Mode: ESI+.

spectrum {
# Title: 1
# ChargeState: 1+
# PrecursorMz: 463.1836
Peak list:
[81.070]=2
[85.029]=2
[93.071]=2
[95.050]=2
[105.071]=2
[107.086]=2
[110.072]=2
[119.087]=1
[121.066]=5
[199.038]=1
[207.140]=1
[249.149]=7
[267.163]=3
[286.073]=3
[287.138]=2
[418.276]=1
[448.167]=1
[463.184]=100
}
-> Tentatively Diferuloyl putrescine, COc1cc(C=CC(=O)NCCCCNC(=O)C=Cc2ccc(O)c(OC)c2)ccc1O (C24H28N2O6, [M+Na]+). Likely class: Cinnamic acids and derivatives. This ion alone may not settle the call. Estimated probability 0.68. Retention 3.1 min.
Peak assignments: 81.070 = C6H9+ | 85.029 = C4H5O2+ | 93.071 = C7H9+ | 95.050 = C6H7O+ | 105.071 = C8H9+ | 107.086 = C8H11+ | 119.087 = C9H11+ | 249.149 = C15H21O3+ | 267.163 = C18H21NO+• | 286.073 = C15H12NO5+ | 463.184 = precursor

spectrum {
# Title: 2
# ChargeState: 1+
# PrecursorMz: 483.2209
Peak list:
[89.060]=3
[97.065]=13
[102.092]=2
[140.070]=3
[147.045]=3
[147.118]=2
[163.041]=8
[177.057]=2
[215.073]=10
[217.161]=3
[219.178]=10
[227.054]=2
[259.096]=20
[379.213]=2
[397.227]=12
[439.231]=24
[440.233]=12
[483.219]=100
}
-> Likely formula C22H36O10 ([M+Na]+, ion C22H36NaO10+). This scan alone may not settle the call. Estimated probability 0.76. Retention 3.0 min.
Peak assignments: 89.060 = C4H9O2+ | 97.065 = C6H9O+ | 147.045 = C9H7O2+ | 379.213 = C21H31O6+ | 439.231 = C21H36NaO8+ (loss of CO2) | 483.219 = precursor

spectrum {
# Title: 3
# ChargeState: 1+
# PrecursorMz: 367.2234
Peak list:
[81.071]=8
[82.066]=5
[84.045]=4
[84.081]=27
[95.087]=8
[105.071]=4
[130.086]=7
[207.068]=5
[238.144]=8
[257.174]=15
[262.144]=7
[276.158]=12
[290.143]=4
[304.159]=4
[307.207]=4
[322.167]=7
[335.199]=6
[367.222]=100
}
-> Precursor loses CH4O to 335.199, C2H7N to 322.167. By mass alone: 95.087 C7H11+, 84.081 C5H10N+, 84.045 C4H6NO+, 82.066 C5H8N+, 81.071 C6H9+. Commonly read as 84.081 (lysine or pipecolate immonium), though other structures fit. Retention 3.0 min.

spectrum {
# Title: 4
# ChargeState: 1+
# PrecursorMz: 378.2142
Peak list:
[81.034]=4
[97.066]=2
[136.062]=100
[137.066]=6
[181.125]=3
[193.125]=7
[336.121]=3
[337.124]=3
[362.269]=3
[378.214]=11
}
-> Ion formula probably C18H28N5O4+. Estimated probability 0.70. Retention 3.1 min.
Peak assignments: 136.062 = C5H6N5+ | 378.214 = precursor
Ranked candidates for C18H27N5O4 [M+H]+: COC(=O)CCCCCCCC1OC(n2cnc3c(N)ncnc32)CC1O (in silico), p=0.13 | something else, p=0.87

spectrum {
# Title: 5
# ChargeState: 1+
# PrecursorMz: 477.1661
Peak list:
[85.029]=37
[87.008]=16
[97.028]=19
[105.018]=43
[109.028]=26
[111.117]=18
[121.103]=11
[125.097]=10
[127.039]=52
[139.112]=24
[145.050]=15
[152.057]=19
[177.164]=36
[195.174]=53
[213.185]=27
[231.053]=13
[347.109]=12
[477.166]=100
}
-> By mass alone: 125.097 C8H13O+, 111.117 C8H15+, 105.018 C3H5O4+, 87.008 C3H3O3+, 85.029 C4H5O2+. Retention 3.1 min.

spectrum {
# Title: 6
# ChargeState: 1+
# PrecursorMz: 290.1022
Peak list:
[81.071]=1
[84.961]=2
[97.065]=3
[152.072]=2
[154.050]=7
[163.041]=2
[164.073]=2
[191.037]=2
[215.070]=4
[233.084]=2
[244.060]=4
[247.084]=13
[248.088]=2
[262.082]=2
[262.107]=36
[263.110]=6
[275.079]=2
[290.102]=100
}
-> Ion formula probably C15H16NO5+. Estimated probability 0.78. Retention 3.0 min.
Peak assignments: 81.071 = C6H9+ | 97.065 = C6H9O+ | 154.050 = C7H8NO3+ | 215.070 = C13H11O3+ (loss of C2H5NO2) | 244.060 = C13H10NO4+ (loss of C2H6O) | 247.084 = C13H13NO4+• | 262.107 = C14H16NO4+ (loss of CO) | 290.102 = precursor

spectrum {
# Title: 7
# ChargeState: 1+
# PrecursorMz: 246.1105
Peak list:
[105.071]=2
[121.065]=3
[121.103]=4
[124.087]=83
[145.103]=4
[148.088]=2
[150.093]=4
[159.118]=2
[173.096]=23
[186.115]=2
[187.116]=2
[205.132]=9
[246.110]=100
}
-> Ion formula probably C12H17NNaO3+. This ion alone may not settle the call. Estimated probability 0.82. Retention 3.0 min.
Peak assignments: 173.096 = C12H13O+ (loss of H4NNaO2) | 246.110 = precursor

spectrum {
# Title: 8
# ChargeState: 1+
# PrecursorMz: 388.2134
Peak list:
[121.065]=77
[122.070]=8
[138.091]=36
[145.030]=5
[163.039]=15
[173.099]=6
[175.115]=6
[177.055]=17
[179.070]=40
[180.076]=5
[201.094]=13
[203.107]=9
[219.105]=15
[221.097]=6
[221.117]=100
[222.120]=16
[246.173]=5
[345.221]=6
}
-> Ion formula probably C22H30NO5+. Estimated probability 0.64. Retention 3.0 min.
Peak assignments: 121.065 = C8H9O+ | 138.091 = C8H12NO+ | 163.039 = C9H7O3+ | 177.055 = C10H9O3+ | 179.070 = C10H11O3+ | 203.107 = C13H15O2+ | 221.117 = C13H17O3+

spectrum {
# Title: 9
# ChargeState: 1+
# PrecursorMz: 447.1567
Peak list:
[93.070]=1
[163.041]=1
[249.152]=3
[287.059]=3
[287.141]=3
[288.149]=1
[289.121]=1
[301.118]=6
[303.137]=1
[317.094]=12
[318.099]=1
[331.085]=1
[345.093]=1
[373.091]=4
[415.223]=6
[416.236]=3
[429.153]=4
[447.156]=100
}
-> Likely formula C20H28N2O6S ([M+Na]+, ion C20H28N2NaO6S+). This scan alone may not settle the call. Estimated probability 0.71. Retention 3.0 min.
Peak assignments: 93.070 = C7H9+ | 249.152 = C12H25O3S+ | 287.059 = C12H15O6S+ | 331.085 = C15H18NNaO4S+• | 345.093 = C17H17N2O4S+ | 447.156 = precursor

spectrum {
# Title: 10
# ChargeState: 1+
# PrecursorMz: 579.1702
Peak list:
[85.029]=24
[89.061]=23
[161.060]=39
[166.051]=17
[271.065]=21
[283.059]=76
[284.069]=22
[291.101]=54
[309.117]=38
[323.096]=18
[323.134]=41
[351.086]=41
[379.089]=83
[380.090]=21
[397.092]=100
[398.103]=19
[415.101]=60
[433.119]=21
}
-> [M+H]+ of C27H30O14; probably Vitexin-2''-O-rhamnoside, CC1OC(OC2C(c3c(O)cc(O)c4c(=O)cc(-c5ccc(O)cc5)oc34)OC(CO)C(O)C2O)C(O)C(O)C1O or a near isomer. Estimated probability 0.82. Retention 3.0 min.
Peak assignments: 85.029 = C4H5O2+ | 89.061 = C4H9O2+ | 161.060 = C10H9O2+ | 271.065 = C8H15O10+ | 283.059 = C16H11O5+ | 284.069 = C16H12O5+• | 291.101 = C19H15O3+ | 309.117 = C12H21O9+ | 323.096 = C12H19O10+ | 323.134 = C13H23O9+ | 351.086 = C20H15O6+ | 379.089 = C14H19O12+ | 397.092 = C21H17O8+ | 415.101 = C21H19O9+

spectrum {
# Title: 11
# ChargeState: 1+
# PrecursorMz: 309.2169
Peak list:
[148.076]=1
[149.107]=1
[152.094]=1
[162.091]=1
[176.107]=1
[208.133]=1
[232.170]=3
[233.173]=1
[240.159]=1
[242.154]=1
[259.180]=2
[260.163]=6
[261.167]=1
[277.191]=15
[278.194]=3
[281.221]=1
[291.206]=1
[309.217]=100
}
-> Ion formula probably C17H29N2O3+. This scan alone may not settle the call. Estimated probability 0.70. Retention 3.1 min.
Peak assignments: 148.076 = C9H10NO+ | 162.091 = C10H12NO+ | 208.133 = C12H18NO2+ | 232.170 = C15H22NO+ (loss of C2H7NO2) | 240.159 = C13H22NO3+ (loss of C4H7N) | 242.154 = C16H20NO+ (loss of CH9NO2) | 259.180 = C16H23N2O+ (loss of CH6O2) | 260.163 = C16H22NO2+ (loss of CH7NO) | 277.191 = C16H25N2O2+ (loss of CH4O) | 281.221 = C16H29N2O2+ (loss of CO) | 291.206 = C17H27N2O2+ (loss of H2O) | 309.217 = precursor

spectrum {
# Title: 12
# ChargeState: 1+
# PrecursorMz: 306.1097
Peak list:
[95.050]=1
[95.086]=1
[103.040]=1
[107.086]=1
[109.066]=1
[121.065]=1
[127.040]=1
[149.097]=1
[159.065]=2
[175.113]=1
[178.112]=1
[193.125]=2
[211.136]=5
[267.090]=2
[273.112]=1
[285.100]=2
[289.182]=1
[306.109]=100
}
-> By mass alone: 121.065 C8H9O+, 109.066 C7H9O+, 107.086 C8H11+, 95.086 C7H11+, 95.050 C6H7O+. Retention 3.1 min.

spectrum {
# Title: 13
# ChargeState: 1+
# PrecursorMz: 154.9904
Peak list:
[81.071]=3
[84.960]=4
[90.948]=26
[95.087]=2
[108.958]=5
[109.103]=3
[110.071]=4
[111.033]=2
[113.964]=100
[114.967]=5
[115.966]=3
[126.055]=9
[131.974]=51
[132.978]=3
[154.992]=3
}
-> Likely inorganic or metal-containing ion. Estimated probability 0.80. Retention 3.1 min.

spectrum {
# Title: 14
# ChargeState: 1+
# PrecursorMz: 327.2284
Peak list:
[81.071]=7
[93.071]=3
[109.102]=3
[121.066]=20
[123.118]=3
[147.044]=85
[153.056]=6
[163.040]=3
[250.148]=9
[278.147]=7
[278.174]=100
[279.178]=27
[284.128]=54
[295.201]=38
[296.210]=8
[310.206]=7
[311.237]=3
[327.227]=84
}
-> Ion formula probably C17H31N2O4+. This scan alone may not settle the call. Estimated probability 0.67. Retention 3.1 min.
Peak assignments: 81.071 = C6H9+ | 147.044 = C9H7O2+ | 278.174 = C16H24NO3+ (loss of CH7NO) | 295.201 = C16H27N2O3+ (loss of CH4O) | 327.227 = precursor

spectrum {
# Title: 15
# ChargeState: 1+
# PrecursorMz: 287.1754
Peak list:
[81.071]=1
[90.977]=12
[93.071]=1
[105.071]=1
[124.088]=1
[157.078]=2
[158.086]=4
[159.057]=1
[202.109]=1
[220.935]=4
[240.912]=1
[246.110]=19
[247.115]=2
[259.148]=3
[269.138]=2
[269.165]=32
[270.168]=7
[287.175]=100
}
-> Ion formula probably C17H23N2O2+. Retention 3.0 min.

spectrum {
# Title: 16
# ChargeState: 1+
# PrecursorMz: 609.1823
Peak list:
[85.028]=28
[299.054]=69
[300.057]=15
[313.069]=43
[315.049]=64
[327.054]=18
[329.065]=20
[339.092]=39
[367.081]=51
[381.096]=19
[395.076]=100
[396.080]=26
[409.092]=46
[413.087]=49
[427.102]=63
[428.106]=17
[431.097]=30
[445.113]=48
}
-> The ion is C28H33O15+. Likely class: Flavonoids. Estimated probability 0.99. Retention 3.0 min.
Peak assignments: 85.028 = C4H5O2+ | 299.054 = C16H11O6+ | 313.069 = C17H13O6+ | 315.049 = C16H11O7+ | 327.054 = C10H15O12+ | 329.065 = C17H13O7+ | 339.092 = C12H19O11+ | 367.081 = C20H15O7+ | 381.096 = C21H17O7+ | 413.087 = C21H17O9+ | 427.102 = C22H19O9+ | 431.097 = C21H19O10+ | 445.113 = C22H21O10+

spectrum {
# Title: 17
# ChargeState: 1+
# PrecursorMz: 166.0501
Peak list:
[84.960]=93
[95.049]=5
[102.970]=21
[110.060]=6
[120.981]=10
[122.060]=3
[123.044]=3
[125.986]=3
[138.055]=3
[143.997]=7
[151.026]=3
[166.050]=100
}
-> Probably not a sample metabolite as such: calcium adduct ion, CaC2H12N3O3+. Estimated probability 0.59. Retention 3.1 min.

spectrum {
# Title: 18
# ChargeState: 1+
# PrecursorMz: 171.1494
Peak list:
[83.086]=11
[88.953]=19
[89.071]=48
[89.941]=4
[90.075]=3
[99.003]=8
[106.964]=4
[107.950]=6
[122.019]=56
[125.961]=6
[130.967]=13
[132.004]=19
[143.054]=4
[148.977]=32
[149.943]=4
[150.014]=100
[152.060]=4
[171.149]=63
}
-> Ion formula probably C9H19N2O+. The call may need more than this one scan. Some main peaks are unassigned, so the spectrum may be mixed. Retention 3.1 min.

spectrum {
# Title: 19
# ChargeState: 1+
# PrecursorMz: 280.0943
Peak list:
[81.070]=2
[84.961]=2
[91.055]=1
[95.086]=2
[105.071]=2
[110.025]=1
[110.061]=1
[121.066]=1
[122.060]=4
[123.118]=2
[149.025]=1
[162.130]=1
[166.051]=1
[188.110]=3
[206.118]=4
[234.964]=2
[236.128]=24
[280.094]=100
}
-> The ion is C15H15NNaO3+. This ion alone may not settle the call. Retention 3.1 min.

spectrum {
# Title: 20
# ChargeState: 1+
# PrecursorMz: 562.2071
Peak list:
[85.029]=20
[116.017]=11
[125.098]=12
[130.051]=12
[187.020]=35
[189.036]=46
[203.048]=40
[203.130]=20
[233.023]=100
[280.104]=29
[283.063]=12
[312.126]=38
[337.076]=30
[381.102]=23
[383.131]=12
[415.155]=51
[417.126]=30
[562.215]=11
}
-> By mass alone: 85.029 C4H5O2+. Retention 3.1 min.

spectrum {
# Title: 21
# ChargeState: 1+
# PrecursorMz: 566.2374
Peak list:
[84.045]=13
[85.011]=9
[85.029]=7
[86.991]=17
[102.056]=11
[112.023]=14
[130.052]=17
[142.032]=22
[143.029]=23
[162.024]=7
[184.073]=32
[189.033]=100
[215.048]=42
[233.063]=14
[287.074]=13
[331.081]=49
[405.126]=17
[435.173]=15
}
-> By mass alone: 102.056 C4H8NO2+, 85.029 C4H5O2+, 84.045 C4H6NO+. Retention 3.0 min.

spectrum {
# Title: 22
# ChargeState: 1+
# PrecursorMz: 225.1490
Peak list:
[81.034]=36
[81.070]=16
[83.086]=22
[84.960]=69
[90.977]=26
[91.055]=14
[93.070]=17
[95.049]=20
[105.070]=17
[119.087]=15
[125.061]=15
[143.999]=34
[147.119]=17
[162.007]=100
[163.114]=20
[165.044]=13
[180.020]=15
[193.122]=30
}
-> Likely formula C13H20O3 ([M+H]+, ion C13H21O3+). Some main peaks are unassigned, so the spectrum may be mixed. Retention 3.1 min.

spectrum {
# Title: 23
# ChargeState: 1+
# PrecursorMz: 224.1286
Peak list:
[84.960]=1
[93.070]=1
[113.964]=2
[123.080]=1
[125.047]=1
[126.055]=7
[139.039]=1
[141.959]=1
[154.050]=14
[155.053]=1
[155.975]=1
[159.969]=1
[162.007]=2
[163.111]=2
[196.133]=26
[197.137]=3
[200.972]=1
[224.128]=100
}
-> Ion formula probably C12H18NO3+. Estimated probability 0.59. Retention 3.0 min.
Peak assignments: 123.080 = C8H11O+ | 126.055 = C6H8NO2+ (loss of C6H10O) | 139.039 = C7H7O3+ (loss of C5H11N) | 154.050 = C7H8NO3+ (loss of C5H10) | 163.111 = C11H15O+ (loss of CH3NO2) | 196.133 = C11H18NO2+ (loss of CO) | 224.128 = precursor

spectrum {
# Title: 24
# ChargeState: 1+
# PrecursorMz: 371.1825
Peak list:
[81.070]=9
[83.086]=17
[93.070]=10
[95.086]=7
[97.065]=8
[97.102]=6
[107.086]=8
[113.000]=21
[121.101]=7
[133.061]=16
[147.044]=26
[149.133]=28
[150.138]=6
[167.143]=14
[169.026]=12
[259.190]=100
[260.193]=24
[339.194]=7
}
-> Ion formula probably C20H28NaO5+. The call may need more than this one scan. Retention 3.0 min.

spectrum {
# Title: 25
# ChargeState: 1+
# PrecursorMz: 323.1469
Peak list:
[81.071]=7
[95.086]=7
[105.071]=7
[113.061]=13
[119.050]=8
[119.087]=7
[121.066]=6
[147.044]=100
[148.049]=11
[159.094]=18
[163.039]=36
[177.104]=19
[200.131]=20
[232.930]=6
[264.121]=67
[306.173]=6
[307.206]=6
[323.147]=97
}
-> Ion formula probably C15H24NaO6+. The call may need more than this one scan. Estimated probability 0.62. Retention 3.1 min.
Peak assignments: 81.071 = C6H9+ | 95.086 = C7H11+ | 105.071 = C8H9+ | 113.061 = C6H9O2+ | 119.050 = C8H7O+ | 119.087 = C9H11+ | 121.066 = C8H9O+ | 147.044 = C9H7O2+ | 163.039 = C9H7O3+ | 323.147 = precursor

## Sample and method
Species: Zea mays with Bacillus subtilis
MS platform: Q-Exactive
Preparation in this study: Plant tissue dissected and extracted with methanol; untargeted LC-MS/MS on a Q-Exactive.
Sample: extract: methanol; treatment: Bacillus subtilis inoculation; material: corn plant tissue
Project: Corn-Bacillus Interaction V
Keywords: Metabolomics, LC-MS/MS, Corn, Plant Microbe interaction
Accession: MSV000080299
